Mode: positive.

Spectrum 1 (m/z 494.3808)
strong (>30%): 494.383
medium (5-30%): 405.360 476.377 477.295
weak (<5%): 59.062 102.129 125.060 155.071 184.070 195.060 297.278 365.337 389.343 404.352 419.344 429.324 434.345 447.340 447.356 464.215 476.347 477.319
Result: Ion formula probably C27H53NNaO5+. Another ion of the same compound would help confirm this. RT 272 s.
Peaks:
- 494.383 C27H53NNaO5+ precursor
- 447.340 C26H48NaO4+
- 389.343 C26H45O2+
- 365.337 C22H46NaO2+
- 297.278 C19H37O2+
- 155.071 C8H11O3+
- 125.060 C7H9O2+

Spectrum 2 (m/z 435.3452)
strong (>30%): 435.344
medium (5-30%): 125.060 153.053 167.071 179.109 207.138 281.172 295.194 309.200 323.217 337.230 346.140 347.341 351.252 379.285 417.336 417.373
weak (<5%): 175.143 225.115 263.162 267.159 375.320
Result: Ion formula probably C27H47O4+. RT 274 s.

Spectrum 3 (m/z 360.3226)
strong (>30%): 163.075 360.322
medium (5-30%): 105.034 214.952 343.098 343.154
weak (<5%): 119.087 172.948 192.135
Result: Ion formula C22H43NNaO+; adduct and structure open. Another ion of the same compound would help confirm this. RT 276 s.

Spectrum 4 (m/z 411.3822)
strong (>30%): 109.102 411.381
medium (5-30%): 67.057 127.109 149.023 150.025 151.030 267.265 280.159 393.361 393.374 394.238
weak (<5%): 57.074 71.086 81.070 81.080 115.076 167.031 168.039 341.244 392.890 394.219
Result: Ion formula probably C26H51O3+. This scan alone may not settle the call. RT 276 s.

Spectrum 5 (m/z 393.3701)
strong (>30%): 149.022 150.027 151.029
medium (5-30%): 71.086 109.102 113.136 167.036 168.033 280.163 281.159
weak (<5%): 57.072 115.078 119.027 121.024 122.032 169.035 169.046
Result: Ion formula probably C26H49O2+. Another ion of the same compound would help confirm this. Some main peaks are unassigned, so the spectrum may be mixed. RT 278 s.

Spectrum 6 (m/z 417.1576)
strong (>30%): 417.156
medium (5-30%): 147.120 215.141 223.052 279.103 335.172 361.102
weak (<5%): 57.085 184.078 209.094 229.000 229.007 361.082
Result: Ion formula C19H31O6P2+; adduct and structure open. This scan alone may not settle the call. RT 278 s.

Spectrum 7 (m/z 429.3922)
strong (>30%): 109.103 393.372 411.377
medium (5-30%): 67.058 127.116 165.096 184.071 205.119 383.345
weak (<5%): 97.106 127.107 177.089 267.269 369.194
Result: Ion formula probably C26H53O4+. Another ion of the same compound would help confirm this. RT 279 s.

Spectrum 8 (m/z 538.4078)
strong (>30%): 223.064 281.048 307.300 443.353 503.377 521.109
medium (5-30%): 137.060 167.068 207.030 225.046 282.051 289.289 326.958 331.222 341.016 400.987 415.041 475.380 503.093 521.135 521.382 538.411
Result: Reads as siloxane background ion. RT 279 s.

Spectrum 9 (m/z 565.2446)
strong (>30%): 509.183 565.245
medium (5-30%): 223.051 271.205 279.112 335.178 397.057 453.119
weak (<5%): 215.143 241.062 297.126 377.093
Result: Ion formula probably C29H43O7P2+. RT 283 s.
Peaks:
- 565.245 C29H43O7P2+ precursor
- 509.183 C25H35O7P2+
- 453.119 C21H27O7P2+
- 397.057 C17H19O7P2+
- 271.205 C19H27O+
- 241.062 C11H14O4P+
- 223.051 C11H12O3P+
- 215.143 C15H19O+

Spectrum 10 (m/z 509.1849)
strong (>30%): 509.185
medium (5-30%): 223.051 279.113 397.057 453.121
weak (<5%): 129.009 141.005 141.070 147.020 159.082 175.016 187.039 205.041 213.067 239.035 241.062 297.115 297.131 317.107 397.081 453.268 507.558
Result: Reads as metal adduct ion. RT 286 s.

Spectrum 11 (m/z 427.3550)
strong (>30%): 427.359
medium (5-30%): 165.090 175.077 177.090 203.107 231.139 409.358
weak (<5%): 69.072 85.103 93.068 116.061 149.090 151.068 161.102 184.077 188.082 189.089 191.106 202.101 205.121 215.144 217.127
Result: Likely formula C29H46O2 ([M+H]+, ion C29H47O2+). RT 289 s.
Peaks:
- 427.359 C29H47O2+ precursor
- 231.139 C15H19O2+
- 215.144 C15H19O+
- 205.121 C13H17O2+
- 203.107 C13H15O2+
- 191.106 C12H15O2+
- 177.090 C11H13O2+
- 165.090 C10H13O2+
Possible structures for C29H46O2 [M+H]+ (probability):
- CC(C)=CCCC(C)=CCCC(C)CCCC1(C)CCc2c(C)c(O)c(C)c(C)c2O1, p=23%
- Cc1c(C)c2c(c(C)c1O)CCC(C)(CCCC(C)CC=CC(C)C=CCC(C)C)O2, p=8%
- C=CC(C(C)CCC=C(C)CCCC(C)C)C1(C)CCc2c(C)c(O)c(C)c(C)c2O1, p=8%
- other, p=61%

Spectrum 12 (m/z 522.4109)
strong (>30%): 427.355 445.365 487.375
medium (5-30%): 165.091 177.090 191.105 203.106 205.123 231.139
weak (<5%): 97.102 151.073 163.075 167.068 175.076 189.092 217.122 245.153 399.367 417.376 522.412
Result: Likely formula C31H52O5 ([M+NH4]+, ion C31H56NO5+). Class: Prenol lipids. RT 292 s.
Peaks:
- 522.412 C31H56NO5+ precursor
- 487.375 C31H51O4+
- 445.365 C29H49O3+
- 427.355 C29H47O2+
- 231.139 C15H19O2+
- 217.122 C14H17O2+
- 205.123 C13H17O2+
- 203.106 C13H15O2+
- 191.105 C12H15O2+
- 177.090 C11H13O2+
- 165.091 C10H13O2+

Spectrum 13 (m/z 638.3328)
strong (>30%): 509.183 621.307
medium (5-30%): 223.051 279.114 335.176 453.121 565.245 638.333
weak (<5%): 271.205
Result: Ion formula probably C33H54NO7P2+. RT 293 s.
Peaks:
- 638.333 C33H54NO7P2+ precursor
- 621.307 C33H51O7P2+
- 565.245 C29H43O7P2+
- 509.183 C25H35O7P2+
- 453.121 C21H27O7P2+
- 271.205 C19H27O+
- 223.051 C11H12O3P+
Possible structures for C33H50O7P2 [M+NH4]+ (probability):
- CC(C)(C)c1ccc(OP2OCC3(CO2)COP(=O)(Oc2ccc(C(C)(C)C)cc2C(C)(C)C)OC3)c(C(C)(C)C)c1, p=39%
- other, p=61%

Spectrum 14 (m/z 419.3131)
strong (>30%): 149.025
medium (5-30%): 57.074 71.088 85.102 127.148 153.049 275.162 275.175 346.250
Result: Ion formula C26H43O4+; adduct and structure open. This scan alone may not settle the call. RT 299 s.

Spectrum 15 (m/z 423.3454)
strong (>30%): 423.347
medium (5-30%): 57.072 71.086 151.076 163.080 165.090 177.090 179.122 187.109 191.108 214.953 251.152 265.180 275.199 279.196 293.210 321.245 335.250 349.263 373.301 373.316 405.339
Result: Ion formula probably C26H47O4+. RT 299 s.

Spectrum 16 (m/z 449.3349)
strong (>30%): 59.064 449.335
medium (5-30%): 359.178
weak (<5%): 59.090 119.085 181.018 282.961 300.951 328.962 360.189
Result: Ion formula probably C29H46NaO2+. Another ion of the same compound would help confirm this. Some main peaks are unassigned, so the spectrum may be mixed. RT 300 s.

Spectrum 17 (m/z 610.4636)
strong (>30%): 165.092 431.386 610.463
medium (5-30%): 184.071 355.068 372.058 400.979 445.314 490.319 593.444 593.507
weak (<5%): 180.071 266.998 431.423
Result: Ion formula probably C35H64NO7+. This scan alone may not settle the call. RT 303 s.

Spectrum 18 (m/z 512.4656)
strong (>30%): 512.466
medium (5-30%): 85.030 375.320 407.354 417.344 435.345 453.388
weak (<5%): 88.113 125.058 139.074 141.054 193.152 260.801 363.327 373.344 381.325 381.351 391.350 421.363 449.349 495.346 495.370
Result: Ion formula probably C31H62NO4+. RT 305 s.

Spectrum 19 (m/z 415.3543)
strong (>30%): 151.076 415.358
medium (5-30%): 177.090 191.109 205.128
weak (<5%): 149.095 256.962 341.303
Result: Ion formula C28H47O2+; adduct and structure open. This scan alone may not settle the call. RT 307 s.
Peaks:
- 415.358 C28H47O2+ precursor
- 177.090 C11H13O2+
- 151.076 C9H11O2+
- 149.095 C10H13O+
Possible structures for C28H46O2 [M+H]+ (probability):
- CC(C)=CCCC(C)CCCC(C)CCCC1(C)CCc2cc(O)c(C)c(C)c2O1, p=13%
- CC(=CCCC(C)CCCC1(C)CCc2c(C)c(O)cc(C)c2O1)CCCC(C)C, p=7%
- CC(=CCC1=CC(=O)C(C)=C(C)C1=O)CCCC(C)CCCC(C)CCCC(C)C, p=5%
- other, p=75%

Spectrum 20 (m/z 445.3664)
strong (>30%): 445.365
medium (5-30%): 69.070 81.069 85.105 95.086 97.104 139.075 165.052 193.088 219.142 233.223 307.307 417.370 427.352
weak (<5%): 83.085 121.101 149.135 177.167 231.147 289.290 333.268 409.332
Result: Ion formula probably C29H49O3+. RT 307 s.

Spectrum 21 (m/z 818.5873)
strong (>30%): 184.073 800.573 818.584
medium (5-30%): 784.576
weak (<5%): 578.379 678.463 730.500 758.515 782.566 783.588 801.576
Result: Likely formula C44H84NO10P ([M+H]+, ion C44H85NO10P+). RT 308 s.
Peaks:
- 818.584 C44H85NO10P+ precursor
- 800.573 C44H83NO9P+
- 782.566 C44H81NO8P+
- 730.500 C39H73NO9P+
- 184.073 C5H15NO4P+

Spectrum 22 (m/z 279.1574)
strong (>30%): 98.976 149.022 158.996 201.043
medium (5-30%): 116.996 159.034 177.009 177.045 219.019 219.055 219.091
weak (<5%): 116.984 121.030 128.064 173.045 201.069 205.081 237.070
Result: Likely calcium adduct ion: CaC10H27N2O4+. RT 315 s.

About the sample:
Sample origin: Homo sapiens
Study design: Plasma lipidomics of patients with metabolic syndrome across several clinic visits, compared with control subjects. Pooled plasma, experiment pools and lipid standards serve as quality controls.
This injection: material: plasma; time: visit 1; clinical group: metabolic syndrome
Title: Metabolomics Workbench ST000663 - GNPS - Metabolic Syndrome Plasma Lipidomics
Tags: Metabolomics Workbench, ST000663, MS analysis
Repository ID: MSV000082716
